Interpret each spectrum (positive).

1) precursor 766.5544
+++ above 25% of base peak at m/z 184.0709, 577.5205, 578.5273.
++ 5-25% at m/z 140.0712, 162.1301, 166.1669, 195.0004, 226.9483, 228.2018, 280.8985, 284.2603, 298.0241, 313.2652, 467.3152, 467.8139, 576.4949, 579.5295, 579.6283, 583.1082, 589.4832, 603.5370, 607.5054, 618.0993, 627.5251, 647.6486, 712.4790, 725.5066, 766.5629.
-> Tentative composition C40H81NO10P+. A better scan would help confirm this. Confidence 0.77. RT 7.8 min.
Fragment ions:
766.5629 C40H81NO10P+ precursor
607.5054 C34H72O6P+
603.5370 C39H71O4+
589.4832 C37H65O5+
578.5273 C33H73NO4P+
577.5205 C37H69O4+
467.3152 C23H48O7P+

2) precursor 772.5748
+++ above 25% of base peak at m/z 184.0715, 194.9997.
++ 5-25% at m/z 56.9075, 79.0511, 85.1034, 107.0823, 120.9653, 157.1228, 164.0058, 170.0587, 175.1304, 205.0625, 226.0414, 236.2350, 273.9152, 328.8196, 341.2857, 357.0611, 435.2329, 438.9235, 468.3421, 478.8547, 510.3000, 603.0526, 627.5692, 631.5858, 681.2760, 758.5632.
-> Low-mass fragments fit 157.1228 C9H17O2+. No confident formula. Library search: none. RT 7.6 min.

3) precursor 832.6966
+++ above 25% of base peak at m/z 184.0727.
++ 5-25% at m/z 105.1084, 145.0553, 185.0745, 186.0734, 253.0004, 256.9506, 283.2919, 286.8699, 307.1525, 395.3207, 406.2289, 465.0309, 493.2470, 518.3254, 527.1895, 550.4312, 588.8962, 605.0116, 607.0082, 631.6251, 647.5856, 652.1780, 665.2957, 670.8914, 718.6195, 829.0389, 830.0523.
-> Tentative composition C47H96N2O7P+. What was isolated is the M+1 isotope of that ion. RT 6.6 min.

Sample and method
Organism listed for the study: Homo sapiens
MS platform: maXis
Preparation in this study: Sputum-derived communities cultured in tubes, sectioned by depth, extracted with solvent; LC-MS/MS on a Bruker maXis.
Treatment: untreated
Material: sputum culture section
Project: 3D WinCF Tubes
